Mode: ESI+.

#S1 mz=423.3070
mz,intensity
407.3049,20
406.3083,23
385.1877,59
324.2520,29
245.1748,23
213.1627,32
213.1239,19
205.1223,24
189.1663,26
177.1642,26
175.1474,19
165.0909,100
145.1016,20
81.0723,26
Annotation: Low-mass fragments fit 145.1016 C11H13+. Formula: undetermined. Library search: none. It comes off at 384 s.

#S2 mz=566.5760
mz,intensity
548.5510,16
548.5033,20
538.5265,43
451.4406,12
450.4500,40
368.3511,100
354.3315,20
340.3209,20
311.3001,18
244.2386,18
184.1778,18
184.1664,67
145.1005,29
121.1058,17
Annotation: Formula: undetermined. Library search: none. It comes off at 376 s.

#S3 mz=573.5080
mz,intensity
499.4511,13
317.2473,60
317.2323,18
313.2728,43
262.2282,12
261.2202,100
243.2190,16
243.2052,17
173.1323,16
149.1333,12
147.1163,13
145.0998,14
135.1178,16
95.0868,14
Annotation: Low-mass fragments fit 173.1323 C13H17+, 149.1333 C11H17+, 135.1178 C10H15+. Formula: undetermined. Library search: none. It comes off at 381 s.

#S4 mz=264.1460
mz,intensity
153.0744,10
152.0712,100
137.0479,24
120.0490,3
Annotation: Formula: undetermined. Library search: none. It comes off at 389 s.

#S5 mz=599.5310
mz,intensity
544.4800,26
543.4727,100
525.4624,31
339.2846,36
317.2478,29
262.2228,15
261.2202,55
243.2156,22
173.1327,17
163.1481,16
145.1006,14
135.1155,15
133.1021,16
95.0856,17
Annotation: Low-mass fragments fit 173.1327 C13H17+, 163.1481 C12H19+, 133.1021 C10H13+, 95.0856 C7H11+. Formula: undetermined. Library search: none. It comes off at 387 s.

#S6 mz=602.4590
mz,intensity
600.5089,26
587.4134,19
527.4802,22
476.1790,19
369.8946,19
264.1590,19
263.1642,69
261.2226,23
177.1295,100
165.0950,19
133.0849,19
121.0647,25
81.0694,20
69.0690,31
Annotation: Low-mass fragments fit 81.0694 C6H9+. Formula: undetermined. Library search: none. It comes off at 388 s.

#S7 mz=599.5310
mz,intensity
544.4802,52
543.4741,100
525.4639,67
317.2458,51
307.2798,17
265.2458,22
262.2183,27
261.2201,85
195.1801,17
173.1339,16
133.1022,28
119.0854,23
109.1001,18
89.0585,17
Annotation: Low-mass fragments fit 133.1022 C10H13+, 119.0854 C9H11+. Formula: undetermined. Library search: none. It comes off at 386 s.

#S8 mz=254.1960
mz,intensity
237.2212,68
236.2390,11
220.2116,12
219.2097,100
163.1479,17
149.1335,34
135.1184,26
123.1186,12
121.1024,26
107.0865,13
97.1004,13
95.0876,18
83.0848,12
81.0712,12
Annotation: Low-mass fragments fit 149.1335 C11H17+. Formula: undetermined. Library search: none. It comes off at 388 s.

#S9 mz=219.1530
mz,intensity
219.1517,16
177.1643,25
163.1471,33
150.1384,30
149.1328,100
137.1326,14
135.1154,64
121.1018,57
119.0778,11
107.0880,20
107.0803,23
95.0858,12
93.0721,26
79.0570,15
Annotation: Formula: undetermined. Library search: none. It comes off at 389 s.

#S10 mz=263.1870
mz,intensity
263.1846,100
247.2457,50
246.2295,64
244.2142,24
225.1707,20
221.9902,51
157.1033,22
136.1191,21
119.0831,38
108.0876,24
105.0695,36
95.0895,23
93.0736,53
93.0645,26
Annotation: Tentative composition C13H27O5+. A better scan would help confirm this. It comes off at 377 s.

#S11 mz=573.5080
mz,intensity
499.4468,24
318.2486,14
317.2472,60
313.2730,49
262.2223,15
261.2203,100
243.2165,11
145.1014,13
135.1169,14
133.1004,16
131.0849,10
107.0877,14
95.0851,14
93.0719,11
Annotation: Low-mass fragments fit 145.1014 C11H13+, 135.1169 C10H15+, 95.0851 C7H11+. Formula: undetermined. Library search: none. It comes off at 379 s.

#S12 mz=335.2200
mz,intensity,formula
317.2541,55,
261.2197,80,C16H30NaO+ (C2H2O3 lost)
243.2159,80,
173.1332,50,C13H17+ (C5H15NaO4 lost)
161.1326,73,C12H17+ (C6H15NaO4 lost)
147.1170,47,C11H15+ (C7H17NaO4 lost)
135.1115,46,
133.1017,56,C10H13+
121.1031,44,
119.0857,44,C9H11+
107.0853,52,C8H11+
105.0686,77,
95.0858,100,C7H11+
93.0719,49,
Annotation: Tentative composition C18H32NaO4+. It comes off at 382 s.

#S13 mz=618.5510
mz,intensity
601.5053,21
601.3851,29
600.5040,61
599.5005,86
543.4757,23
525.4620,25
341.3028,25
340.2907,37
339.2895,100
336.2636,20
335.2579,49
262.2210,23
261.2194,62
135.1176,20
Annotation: Low-mass fragments fit 135.1176 C10H15+. Formula: undetermined. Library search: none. It comes off at 386 s.

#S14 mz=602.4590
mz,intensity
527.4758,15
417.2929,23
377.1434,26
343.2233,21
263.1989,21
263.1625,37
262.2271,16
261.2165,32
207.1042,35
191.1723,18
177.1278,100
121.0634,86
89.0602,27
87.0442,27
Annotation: Low-mass fragments fit 89.0602 C4H9O2+, 87.0442 C4H7O2+. Often a marker: 89.0602 (polyethylene glycol unit); isomers are possible. Formula: undetermined. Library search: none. It comes off at 387 s.

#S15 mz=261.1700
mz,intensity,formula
244.2140,20,
243.2093,100,
173.1344,25,
161.1340,22,
159.1167,24,C12H15+ (CH10O5 lost)
149.1330,39,C11H17+ (C2H8O5 lost)
147.1173,20,C11H15+ (C2H10O5 lost)
145.1025,30,C11H13+ (C2H12O5 lost)
135.1175,65,C10H15+ (C3H10O5 lost)
133.1001,17,
131.0852,18,C10H11+ (C3H14O5 lost)
121.1036,20,
107.0861,26,C8H11+ (C5H14O5 lost)
93.0706,40,C7H9+ (C6H16O5 lost)
Annotation: Tentative composition C13H25O5+. This spectrum alone may not be enough to confirm it. It comes off at 378 s.

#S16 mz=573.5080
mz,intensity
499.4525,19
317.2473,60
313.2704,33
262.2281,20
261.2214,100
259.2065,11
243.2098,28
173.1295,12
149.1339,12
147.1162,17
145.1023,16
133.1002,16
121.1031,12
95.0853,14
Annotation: Low-mass fragments fit 145.1023 C11H13+, 95.0853 C7H11+. Formula: undetermined. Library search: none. It comes off at 380 s.

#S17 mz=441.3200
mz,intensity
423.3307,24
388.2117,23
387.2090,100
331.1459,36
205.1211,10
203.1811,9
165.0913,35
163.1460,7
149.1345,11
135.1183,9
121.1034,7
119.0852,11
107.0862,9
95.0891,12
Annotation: Low-mass fragments fit 119.0852 C9H11+, 107.0862 C8H11+. Formula: undetermined. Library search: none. It comes off at 378 s.

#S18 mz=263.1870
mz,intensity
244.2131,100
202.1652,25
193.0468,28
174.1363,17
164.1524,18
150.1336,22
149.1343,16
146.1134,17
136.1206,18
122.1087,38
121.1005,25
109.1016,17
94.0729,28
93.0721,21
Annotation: Tentative composition C13H27O5+. A better scan would help confirm this. It comes off at 378 s.

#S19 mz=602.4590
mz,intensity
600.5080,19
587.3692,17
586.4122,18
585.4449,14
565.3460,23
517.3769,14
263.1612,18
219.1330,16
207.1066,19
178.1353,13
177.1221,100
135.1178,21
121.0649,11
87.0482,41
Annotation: Low-mass fragments fit 135.1178 C10H15+, 121.0649 C8H9O+. Formula: undetermined. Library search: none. It comes off at 387 s.

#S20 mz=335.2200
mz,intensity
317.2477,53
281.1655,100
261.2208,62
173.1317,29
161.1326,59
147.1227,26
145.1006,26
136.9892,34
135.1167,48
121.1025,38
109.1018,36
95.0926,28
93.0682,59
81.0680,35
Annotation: Tentative composition C18H32NaO4+. It comes off at 384 s.

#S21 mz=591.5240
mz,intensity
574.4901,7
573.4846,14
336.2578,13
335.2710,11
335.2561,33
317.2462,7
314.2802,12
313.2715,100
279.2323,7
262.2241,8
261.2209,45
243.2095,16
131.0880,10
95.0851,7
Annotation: Low-mass fragments fit 95.0851 C7H11+. Formula: undetermined. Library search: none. It comes off at 376 s.

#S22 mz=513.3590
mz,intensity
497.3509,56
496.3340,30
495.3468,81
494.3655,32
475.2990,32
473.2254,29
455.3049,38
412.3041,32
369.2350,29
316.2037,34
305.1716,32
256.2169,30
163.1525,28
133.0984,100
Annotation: Precursor loses NH3 to 496.3340, H2O to 495.3468. Formula: undetermined. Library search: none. It comes off at 383 s.

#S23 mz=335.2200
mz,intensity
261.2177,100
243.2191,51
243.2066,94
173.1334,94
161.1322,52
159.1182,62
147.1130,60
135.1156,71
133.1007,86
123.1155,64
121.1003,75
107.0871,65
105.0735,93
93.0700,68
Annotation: Tentative composition C18H32NaO4+. It comes off at 383 s.

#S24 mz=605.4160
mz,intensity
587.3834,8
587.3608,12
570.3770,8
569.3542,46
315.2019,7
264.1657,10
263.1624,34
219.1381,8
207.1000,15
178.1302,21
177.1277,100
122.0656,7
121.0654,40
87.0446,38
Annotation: Low-mass fragments fit 121.0654 C8H9O+, 87.0446 C4H7O2+. Formula: undetermined. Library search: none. It comes off at 381 s.

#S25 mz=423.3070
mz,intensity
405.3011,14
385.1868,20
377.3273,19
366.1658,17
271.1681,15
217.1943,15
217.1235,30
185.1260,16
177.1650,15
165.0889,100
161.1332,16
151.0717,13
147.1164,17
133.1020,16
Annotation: Low-mass fragments fit 161.1332 C12H17+, 147.1164 C11H15+, 133.1020 C10H13+. Formula: undetermined. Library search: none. It comes off at 382 s.

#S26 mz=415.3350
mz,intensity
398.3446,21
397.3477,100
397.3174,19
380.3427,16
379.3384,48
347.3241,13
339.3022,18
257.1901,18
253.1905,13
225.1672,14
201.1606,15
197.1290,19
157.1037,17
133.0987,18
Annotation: Formula: undetermined. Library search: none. It comes off at 382 s.

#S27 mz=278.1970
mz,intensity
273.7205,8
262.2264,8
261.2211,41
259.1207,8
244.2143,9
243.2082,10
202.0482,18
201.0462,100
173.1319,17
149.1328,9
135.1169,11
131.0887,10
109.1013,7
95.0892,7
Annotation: Tentative composition C13H28NO5+. This spectrum alone may not be enough to confirm it. Some main peaks are unassigned, so the spectrum may be mixed. It comes off at 379 s.

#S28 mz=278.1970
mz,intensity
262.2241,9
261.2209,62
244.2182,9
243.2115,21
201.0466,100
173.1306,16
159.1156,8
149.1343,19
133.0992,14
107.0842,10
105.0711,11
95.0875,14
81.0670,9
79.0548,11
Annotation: Formula: undetermined. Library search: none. It comes off at 380 s.

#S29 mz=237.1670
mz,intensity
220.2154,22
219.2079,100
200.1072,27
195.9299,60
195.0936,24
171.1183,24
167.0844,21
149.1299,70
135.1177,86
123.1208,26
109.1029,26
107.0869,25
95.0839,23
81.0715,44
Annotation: Low-mass fragments fit 135.1177 C10H15+. Formula: undetermined. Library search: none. It comes off at 389 s.

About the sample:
Organism: Lecanicillium psalliotae
Instrument: Xevo TQ MS
Strain: H35
Medium: brown rice
Data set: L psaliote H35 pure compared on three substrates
